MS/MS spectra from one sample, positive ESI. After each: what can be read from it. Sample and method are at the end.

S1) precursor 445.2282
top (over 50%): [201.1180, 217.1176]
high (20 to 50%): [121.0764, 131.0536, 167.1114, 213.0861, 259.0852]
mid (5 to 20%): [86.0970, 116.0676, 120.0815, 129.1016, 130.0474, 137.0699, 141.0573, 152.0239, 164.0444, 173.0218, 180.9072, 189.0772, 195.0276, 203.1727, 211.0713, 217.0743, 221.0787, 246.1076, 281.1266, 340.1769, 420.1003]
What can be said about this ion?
Low-mass fragments fit 120.0815 C8H10N+, 86.0970 C5H12N+. Possible markers: 120.0815 (phenylalanine immonium). Retention time: 63 s.

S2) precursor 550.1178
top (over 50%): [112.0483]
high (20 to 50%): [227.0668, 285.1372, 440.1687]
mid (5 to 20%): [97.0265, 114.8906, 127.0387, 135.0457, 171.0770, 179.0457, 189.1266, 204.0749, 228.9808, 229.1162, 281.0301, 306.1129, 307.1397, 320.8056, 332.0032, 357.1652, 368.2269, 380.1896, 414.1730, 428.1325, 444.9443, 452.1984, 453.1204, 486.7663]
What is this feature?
Tentative composition C18H25N5O13P+. Retention time: 66 s.

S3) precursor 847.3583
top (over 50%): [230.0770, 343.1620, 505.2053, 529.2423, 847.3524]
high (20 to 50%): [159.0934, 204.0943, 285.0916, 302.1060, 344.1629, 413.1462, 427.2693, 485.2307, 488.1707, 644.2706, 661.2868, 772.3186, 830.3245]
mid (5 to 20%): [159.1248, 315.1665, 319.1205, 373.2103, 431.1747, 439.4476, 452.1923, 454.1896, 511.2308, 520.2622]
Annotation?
Mass differences fit NH3 to 830.3245. Retention time: 214 s.

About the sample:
Species named by the depositors: Homo sapiens
Mass spectrometer: maXis
Preparation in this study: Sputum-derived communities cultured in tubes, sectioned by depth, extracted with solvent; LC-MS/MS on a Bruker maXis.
Material: sputum culture section
Title: 3D WinCF Tubes
